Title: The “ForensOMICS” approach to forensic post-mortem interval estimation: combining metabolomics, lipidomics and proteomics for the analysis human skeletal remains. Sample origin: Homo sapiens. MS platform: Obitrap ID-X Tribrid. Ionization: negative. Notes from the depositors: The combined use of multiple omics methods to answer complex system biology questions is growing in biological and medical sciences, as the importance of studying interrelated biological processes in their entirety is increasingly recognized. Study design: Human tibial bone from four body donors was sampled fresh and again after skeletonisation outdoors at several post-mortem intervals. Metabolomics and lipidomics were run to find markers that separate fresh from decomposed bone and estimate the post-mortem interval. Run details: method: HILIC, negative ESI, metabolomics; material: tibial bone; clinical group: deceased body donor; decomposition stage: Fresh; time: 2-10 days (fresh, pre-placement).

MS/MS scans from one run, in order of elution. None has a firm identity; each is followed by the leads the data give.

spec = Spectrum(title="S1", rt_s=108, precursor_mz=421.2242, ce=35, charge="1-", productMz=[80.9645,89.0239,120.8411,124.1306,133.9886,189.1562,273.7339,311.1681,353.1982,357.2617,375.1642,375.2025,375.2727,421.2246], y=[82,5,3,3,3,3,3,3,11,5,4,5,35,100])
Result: C20H37O7S-; most likely C20H38O7S as [M-H]-. No structure assigned.
Structure candidates for C20H38O7S [M-H]-, most likely first: Docusate, CCCCC(CC)COC(=O)CC(C(=O)OCC(CC)CCCC)S(=O)(=O)O 0.26 | 1,4-dioctoxy-1,4-dioxobutane-2-sulfonic acid, CCCCCCCCOC(=O)CC(C(=O)OCCCCCCCC)S(=O)(=O)O 0.10 | 2,3-bis(2-ethylhexyl)-2-sulfobutanedioic acid, CCCCC(CC)CC(C(=O)O)C(CC(CC)CCCC)(C(=O)O)S(=O)(=O)O 0.08 | other 0.56
Assigned peaks: m/z 421.2246 C20H37O7S- (precursor) | m/z 357.2617 C20H37O5- loss of O2S | m/z 89.0239 C3H5O3- | m/z 80.9645 HO3S-

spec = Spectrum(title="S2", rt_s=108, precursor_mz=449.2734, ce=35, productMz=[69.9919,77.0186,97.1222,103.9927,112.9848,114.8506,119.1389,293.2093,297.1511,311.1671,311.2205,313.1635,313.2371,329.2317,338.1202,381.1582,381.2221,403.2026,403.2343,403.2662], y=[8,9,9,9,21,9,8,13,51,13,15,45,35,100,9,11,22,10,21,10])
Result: Ion formula C22H41O9-; adduct and structure open. This scan alone may not settle the call. The spectrum may be mixed.
Assigned peaks: m/z 403.2662 C21H39O7- loss of CH2O2 | m/z 403.2343 C20H35O8- loss of C2H6O | m/z 329.2317 C18H33O5- | m/z 313.2371 C18H33O4- | m/z 311.2205 C18H31O4- | m/z 311.1671 C13H27O8-

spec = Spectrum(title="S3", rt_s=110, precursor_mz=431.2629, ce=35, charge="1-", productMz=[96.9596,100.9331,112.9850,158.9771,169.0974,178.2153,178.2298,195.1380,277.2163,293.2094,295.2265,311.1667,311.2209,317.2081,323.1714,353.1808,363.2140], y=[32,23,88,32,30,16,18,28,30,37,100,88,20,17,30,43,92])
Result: Tentative composition C22H39O8-. Another ion of the same compound would help confirm this.

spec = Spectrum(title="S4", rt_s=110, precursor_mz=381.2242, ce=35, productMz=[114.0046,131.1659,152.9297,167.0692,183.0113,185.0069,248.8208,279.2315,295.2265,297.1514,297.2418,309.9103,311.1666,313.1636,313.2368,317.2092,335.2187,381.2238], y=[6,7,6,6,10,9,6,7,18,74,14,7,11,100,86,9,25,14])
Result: Losses from the precursor: C5H8 to 313.1636. The spectrum may be mixed.

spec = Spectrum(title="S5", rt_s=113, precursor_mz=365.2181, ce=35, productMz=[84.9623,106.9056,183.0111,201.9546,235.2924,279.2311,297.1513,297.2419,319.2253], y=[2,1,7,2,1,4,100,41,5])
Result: Tentative composition C18H35O5S-. What was isolated is the M+2 isotope of that ion. The spectrum may be mixed.

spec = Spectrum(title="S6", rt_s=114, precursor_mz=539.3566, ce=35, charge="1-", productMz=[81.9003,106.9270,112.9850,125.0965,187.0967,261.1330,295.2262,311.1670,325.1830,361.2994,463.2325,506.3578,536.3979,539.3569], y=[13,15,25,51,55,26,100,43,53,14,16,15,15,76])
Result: C30H51O8-; most likely C30H52O8 as [M-H]-. No structure assigned.
Assigned peaks: m/z 539.3569 C30H51O8- (precursor) | m/z 325.1830 C14H29O8- | m/z 311.1670 C13H27O8- | m/z 295.2262 C18H31O3- | m/z 261.1330 C12H21O6- | m/z 187.0967 C9H15O4- | m/z 125.0965 C8H13O-

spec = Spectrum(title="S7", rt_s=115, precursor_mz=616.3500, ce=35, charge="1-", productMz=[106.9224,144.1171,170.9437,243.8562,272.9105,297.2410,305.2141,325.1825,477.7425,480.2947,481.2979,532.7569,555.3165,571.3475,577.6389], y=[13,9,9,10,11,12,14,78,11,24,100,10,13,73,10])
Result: Ranked ion formulas (unconfirmed): C34H50NO9- (63% of fragment height).

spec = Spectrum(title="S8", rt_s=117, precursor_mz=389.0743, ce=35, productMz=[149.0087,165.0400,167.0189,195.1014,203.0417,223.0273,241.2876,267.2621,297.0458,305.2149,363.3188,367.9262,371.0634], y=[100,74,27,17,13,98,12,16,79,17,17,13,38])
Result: Losses from the precursor: H2O to 371.0634. Ranked ion formulas (unconfirmed): C14H18N2O9P- (74% of fragment height); C16H13N4O8- (74% of fragment height). The first would be C14H19N2O9P as [M-H]-. If C14H18N2O9P-: assigned ions: 371.0634 C14H16N2O8P-, 297.0458 C8H14N2O8P-, 223.0273 C9H8N2O3P-, 195.1014 C11H15O3-, 165.0400 C5H9O6-, 149.0087 C4H5O6-. The spectrum may be mixed.

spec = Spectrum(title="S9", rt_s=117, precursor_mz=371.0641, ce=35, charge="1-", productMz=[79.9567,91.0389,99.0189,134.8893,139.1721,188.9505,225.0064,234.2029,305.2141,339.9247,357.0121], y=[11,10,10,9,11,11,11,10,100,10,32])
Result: Losses from the precursor: C6H10O4 to 225.0064.

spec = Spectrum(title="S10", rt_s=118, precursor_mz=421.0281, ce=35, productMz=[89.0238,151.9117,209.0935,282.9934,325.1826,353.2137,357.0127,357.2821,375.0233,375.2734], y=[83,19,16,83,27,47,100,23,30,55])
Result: Losses from the precursor: CH2O2 to 375.0233, CH2O2 + H2O to 357.0127. The spectrum may be mixed.

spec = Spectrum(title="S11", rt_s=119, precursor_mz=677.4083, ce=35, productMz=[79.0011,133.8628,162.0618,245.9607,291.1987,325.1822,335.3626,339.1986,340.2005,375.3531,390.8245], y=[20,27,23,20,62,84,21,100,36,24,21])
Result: [M-H]- of C34H62O13; a weak lead is CCCCCCCCCC(CC(=O)OC(CCCCCCC)CC(=O)O)OC1OC(C)C(O)C(O)C1OC1OC(C)C(O)C(O)C1O or something close to it. This scan alone may not settle the call.
Structure candidates for C34H62O13 [M-H]-, most likely first: CCCCCCCCCC(CC(=O)O)OC(=O)CC(CCCCCCC)OC1OC(C)C(O)C(O)C1OC1OC(C)C(O)C(O)C1O 0.17 | CCCCCCCCCC(CC(=O)OC(CCCCCCC)CC(=O)O)OC1OC(C)C(O)C(O)C1OC1OC(C)C(O)C(O)C1O 0.04 | other 0.79
Assigned peaks: m/z 325.1822 C21H25O3-

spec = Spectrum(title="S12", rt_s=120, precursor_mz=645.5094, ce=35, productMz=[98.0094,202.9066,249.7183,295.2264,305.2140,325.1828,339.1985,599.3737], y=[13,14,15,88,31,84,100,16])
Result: Ranked ion formulas (unconfirmed): C40H69O6- (69% of fragment height). The first would be C40H70O6 as [M-H]-. If C40H69O6-: peaks explained: 339.1985 C22H27O3-, 325.1828 C21H25O3-, 305.2140 C19H29O3-, 295.2264 C18H31O3-. The spectrum may be mixed.

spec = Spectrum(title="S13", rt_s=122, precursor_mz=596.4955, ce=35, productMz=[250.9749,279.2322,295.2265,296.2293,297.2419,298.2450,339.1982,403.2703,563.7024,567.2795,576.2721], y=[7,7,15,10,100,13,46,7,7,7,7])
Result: Ion formula C36H67O6-; adduct and structure open. What was isolated is the M+1 isotope of that ion.

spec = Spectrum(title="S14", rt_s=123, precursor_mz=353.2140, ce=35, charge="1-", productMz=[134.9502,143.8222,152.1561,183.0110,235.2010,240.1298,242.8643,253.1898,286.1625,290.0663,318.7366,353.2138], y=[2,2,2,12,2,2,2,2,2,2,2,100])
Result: Tentative composition C20H33O3S-. This scan alone may not settle the call.
Structure candidates for C20H34O3S [M-H]-, most likely first: 4-dodecan-4-yl-2,5-dimethylbenzenesulfonic acid, CCCCCCCCC(CCC)c1cc(C)c(S(=O)(=O)O)cc1C 0.05 | 5-dodecan-5-yl-2,4-dimethylbenzenesulfonic acid, CCCCCCCC(CCCC)c1cc(S(=O)(=O)O)c(C)cc1C 0.04 | 4-tetradecylbenzenesulfonic acid, CCCCCCCCCCCCCCc1ccc(S(=O)(=O)O)cc1 0.03 | other 0.88
Assigned peaks: m/z 353.2138 C20H33O3S- (precursor) | m/z 183.0110 C8H7O3S-

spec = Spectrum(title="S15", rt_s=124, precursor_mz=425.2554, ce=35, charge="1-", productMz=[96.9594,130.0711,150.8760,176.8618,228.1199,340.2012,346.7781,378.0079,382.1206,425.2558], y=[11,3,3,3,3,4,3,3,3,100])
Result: Tentative composition C20H41O7S-. This scan alone may not settle the call.

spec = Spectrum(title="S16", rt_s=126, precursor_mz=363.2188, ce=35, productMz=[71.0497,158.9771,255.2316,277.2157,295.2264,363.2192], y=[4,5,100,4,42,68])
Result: Tentative composition C18H35O5S-. This scan alone may not settle the call.
Structure candidates for C18H36O5S [M-H]-, most likely first: 2-hexadecanoyloxyethanesulfonic acid, CCCCCCCCCCCCCCCC(=O)OCCS(=O)(=O)O 0.22 | 1-hydroxyethylsulfonyl hexadecanoate, CCCCCCCCCCCCCCCC(=O)OS(=O)(=O)C(C)O 0.04 | other 0.74
Assigned peaks: m/z 363.2192 C18H35O5S- (precursor) | m/z 295.2264 C18H31O3- loss of H4O2S | m/z 255.2316 C16H31O2-
